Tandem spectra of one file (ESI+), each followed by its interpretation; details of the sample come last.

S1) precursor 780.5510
- 780.5512=91% = C42H80NNaO8P+ precursor
- 723.4890=7%
- 722.4850=21% = C39H72NaO8P+•
- 721.4785=53% = C39H71NaO8P+ loss of C3H9N
- 721.4006=4%
- 599.4860=5%
- 598.4902=21%
- 597.4863=53%
- 577.5070=5%
- 576.5082=16%
- 575.5034=33%
- 467.2421=4%
- 439.2224=4% = C21H37NaO6P+
- 237.2243=4%
- 164.9913=7%
- 146.9825=100% = C2H5NaO4P+
- 137.1347=5%
- 86.0970=12% = C5H12N+
Interpretation: C42H80NNaO8P+; most likely C42H80NO8P as [M+Na]+. No structure assigned. Likely class: Glycerophospholipids. Observed at 721 s.

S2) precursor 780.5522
- 780.5522=100% = C42H80NNaO8P+ precursor
- 723.4843=7%
- 722.4820=30%
- 721.4781=62% = C39H71NaO8P+ loss of C3H9N
- 599.4922=5%
- 598.4889=26%
- 597.4855=58%
- 577.5110=3%
- 576.5079=13%
- 575.5035=32%
- 467.2534=4% = C23H41NaO6P+
- 439.2225=2%
- 265.2534=2%
- 237.2209=2%
- 164.9927=6% = C2H7NaO5P+
- 147.9857=2%
- 146.9821=86% = C2H5NaO4P+
- 86.0967=9% = C5H12N+
Interpretation: C42H80NNaO8P+; most likely C42H80NO8P as [M+Na]+. No structure assigned. Likely class: Glycerophospholipids. Observed at 730 s.

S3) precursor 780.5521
- 780.5524=91% = C42H80NNaO8P+ precursor
- 723.4836=6%
- 722.4818=28%
- 721.4786=60% = C39H71NaO8P+ loss of C3H9N
- 599.4930=5%
- 598.4891=26%
- 597.4857=61%
- 577.5107=3%
- 576.5076=15%
- 575.5041=35%
- 467.2532=4% = C23H41NaO6P+
- 439.2225=2%
- 265.2530=3%
- 237.2214=3%
- 164.9929=6% = C2H7NaO5P+
- 147.9855=2%
- 146.9822=100% = C2H5NaO4P+
- 86.0968=11% = C5H12N+
Interpretation: C42H80NNaO8P+; most likely C42H80NO8P as [M+Na]+. No structure assigned. Likely class: Glycerophospholipids. Observed at 731 s.

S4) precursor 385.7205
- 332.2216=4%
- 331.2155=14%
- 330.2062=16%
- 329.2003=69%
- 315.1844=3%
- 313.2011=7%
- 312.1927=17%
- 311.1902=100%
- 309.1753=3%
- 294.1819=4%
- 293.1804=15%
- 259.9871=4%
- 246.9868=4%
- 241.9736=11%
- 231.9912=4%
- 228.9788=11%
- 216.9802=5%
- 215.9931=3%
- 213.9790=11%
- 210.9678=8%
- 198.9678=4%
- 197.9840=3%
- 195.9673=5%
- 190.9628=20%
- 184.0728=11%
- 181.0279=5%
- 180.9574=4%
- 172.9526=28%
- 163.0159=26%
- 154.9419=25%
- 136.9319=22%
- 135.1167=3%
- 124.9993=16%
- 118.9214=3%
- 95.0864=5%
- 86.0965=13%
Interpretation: Small ions: 95.0864 C7H11+, 86.0965 C5H12N+. Observed at 735 s.

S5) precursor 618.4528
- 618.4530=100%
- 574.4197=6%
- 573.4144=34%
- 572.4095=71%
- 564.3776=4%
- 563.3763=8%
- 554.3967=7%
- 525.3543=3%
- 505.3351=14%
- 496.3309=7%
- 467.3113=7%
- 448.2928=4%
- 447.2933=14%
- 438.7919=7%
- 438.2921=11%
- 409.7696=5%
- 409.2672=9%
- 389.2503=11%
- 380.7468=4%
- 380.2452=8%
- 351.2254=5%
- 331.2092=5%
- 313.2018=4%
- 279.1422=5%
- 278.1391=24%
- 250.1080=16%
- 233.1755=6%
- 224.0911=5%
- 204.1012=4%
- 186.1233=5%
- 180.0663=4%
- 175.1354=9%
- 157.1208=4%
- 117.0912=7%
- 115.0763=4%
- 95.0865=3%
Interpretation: Neutral losses: C2H6O to 572.4095. Small ions: 115.0763 C6H11O2+. Observed at 643 s.

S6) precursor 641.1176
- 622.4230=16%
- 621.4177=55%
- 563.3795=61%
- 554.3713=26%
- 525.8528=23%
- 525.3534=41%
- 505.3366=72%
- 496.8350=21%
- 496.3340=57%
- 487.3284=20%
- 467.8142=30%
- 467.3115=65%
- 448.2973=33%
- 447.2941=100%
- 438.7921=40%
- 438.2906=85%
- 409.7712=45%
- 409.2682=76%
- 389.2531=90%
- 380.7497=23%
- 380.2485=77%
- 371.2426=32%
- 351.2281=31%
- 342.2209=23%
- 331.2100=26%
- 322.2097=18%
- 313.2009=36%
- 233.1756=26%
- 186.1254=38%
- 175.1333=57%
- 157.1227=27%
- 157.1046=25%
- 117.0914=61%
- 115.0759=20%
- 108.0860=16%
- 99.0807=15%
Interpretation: Small ions: 117.0914 C6H13O2+, 115.0759 C6H11O2+. Observed at 665 s.

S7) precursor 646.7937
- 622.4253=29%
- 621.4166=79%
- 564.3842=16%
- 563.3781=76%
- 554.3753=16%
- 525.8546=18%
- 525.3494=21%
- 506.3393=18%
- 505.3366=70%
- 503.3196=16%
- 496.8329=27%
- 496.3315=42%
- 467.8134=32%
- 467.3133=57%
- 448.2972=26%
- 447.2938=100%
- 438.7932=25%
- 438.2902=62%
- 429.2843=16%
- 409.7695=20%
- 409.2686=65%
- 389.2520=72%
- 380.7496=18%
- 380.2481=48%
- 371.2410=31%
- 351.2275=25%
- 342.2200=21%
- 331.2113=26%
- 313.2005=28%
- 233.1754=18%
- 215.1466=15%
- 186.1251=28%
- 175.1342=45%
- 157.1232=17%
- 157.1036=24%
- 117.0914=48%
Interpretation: Small ions: 157.1232 C9H17O2+, 117.0914 C6H13O2+. Observed at 665 s.

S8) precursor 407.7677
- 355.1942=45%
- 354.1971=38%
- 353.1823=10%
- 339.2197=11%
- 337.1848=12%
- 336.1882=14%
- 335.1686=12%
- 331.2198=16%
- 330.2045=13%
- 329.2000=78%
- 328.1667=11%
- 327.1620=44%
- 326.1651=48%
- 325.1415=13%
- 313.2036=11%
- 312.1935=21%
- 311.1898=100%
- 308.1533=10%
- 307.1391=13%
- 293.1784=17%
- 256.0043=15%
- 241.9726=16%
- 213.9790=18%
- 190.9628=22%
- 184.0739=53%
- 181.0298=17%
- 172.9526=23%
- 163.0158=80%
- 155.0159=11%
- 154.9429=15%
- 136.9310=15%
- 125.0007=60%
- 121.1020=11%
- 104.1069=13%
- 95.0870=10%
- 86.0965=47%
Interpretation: Small ions: 121.1020 C9H13+, 104.1069 C5H14NO+, 86.0965 C5H12N+. Observed at 733 s.

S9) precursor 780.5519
- 780.5530=100% = C42H80NNaO8P+ precursor
- 724.4854=3%
- 723.4818=7%
- 722.4855=27% = C39H72NaO8P+•
- 721.4790=56% = C39H71NaO8P+ loss of C3H9N
- 721.3836=3%
- 599.4871=7%
- 598.4912=23%
- 597.4872=55%
- 576.5099=14%
- 575.5049=30%
- 468.2627=3%
- 467.2532=4% = C23H41NaO6P+
- 265.2507=3%
- 237.2223=6% = C16H29O+
- 164.9929=7% = C2H7NaO5P+
- 147.9844=4%
- 146.9823=80% = C2H5NaO4P+
- 135.1165=3%
- 86.0977=10% = C5H12N+
Interpretation: C42H80NNaO8P+; most likely C42H80NO8P as [M+Na]+. No structure assigned. Likely class: Glycerophospholipids. Observed at 722 s.

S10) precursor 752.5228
- 752.5242=81% = C40H76NNaO8P+ precursor
- 695.4547=8%
- 694.4534=27%
- 693.4489=56% = C37H67NaO8P+ loss of C3H9N
- 571.4579=5%
- 570.4595=21%
- 569.4556=59%
- 548.4796=13%
- 547.4738=37%
- 439.2257=9% = C21H37NaO6P+
- 237.2212=5% = C16H29O+
- 219.2137=2%
- 184.0740=8%
- 164.9928=6% = C2H7NaO5P+
- 147.9834=2%
- 146.9825=100% = C2H5NaO4P+
- 135.1175=4%
- 121.1008=3%
- 87.1005=3%
- 86.0968=11% = C5H12N+
Interpretation: C40H76NNaO8P+; most likely C40H76NO8P as [M+Na]+. No structure assigned. Likely class: Glycerophospholipids. Observed at 671 s.

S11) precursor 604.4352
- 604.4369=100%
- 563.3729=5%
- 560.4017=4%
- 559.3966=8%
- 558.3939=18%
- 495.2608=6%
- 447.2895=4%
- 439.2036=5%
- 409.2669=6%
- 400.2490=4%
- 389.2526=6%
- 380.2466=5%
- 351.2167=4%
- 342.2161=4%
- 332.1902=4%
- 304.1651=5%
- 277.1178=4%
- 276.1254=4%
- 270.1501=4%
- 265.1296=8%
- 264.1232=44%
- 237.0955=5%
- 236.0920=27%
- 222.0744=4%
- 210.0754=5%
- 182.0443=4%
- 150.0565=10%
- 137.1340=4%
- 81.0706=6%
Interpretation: Neutral losses: C2H6O to 558.3939. Small ions: 81.0706 C6H9+. Observed at 642 s.

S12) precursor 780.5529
- 780.5526=100% = C42H80NNaO8P+ precursor
- 723.4860=7%
- 722.4792=28% = C38H70NNaO8P+ loss of C4H10
- 722.4003=2%
- 721.4789=66% = C39H71NaO8P+ loss of C3H9N
- 599.4883=5%
- 598.4891=28%
- 597.4850=61%
- 577.5103=4%
- 576.5063=14%
- 575.5057=33%
- 467.2482=4%
- 265.2546=3%
- 237.2214=4%
- 184.0750=3%
- 164.9932=7% = C2H7NaO5P+
- 146.9818=99% = C2H5NaO4P+
- 86.0962=11% = C5H12N+
Interpretation: C42H80NNaO8P+; most likely C42H80NO8P as [M+Na]+. No structure assigned. Likely class: Glycerophospholipids. Observed at 727 s.

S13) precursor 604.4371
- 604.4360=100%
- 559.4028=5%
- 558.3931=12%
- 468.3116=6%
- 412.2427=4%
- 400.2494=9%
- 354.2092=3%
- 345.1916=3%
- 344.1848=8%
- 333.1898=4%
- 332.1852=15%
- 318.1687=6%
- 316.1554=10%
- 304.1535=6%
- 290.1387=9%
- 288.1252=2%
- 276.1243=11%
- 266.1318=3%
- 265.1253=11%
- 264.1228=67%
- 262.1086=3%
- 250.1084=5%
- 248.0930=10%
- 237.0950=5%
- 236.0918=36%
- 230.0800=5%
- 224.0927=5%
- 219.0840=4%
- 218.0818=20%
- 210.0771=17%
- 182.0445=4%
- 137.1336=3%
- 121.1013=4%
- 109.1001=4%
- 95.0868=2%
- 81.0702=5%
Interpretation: Neutral losses: C2H6O to 558.3931. Small ions: 121.1013 C9H13+, 81.0702 C6H9+. Observed at 658 s.

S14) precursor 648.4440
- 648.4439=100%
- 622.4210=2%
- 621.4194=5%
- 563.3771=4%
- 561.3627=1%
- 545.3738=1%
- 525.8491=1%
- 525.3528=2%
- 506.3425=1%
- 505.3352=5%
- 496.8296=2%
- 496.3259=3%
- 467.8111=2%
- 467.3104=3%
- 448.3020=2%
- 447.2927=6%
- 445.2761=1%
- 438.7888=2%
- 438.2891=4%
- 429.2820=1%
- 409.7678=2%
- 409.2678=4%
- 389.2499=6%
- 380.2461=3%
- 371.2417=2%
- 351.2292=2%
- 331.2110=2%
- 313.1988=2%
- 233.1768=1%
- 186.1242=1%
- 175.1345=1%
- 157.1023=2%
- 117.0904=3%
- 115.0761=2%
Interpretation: Small ions: 157.1023 C12H13+, 115.0761 C6H11O2+. Observed at 656 s.

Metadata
Source given for the study: food metagenome
MS platform: maXis
Preparation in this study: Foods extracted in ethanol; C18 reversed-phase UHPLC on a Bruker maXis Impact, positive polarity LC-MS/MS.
Study design: Untargeted LC-MS/MS metabolomics of simple and complex foods extracted in ethanol, part of a global food survey (plate 1). Samples were run at different dilutions alongside solvent blanks and standard mixes.
Extract: ethanol
Dose: 1x dilution
Method: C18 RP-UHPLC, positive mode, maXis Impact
Material: food
Data set: FOOD Project - Plate 1
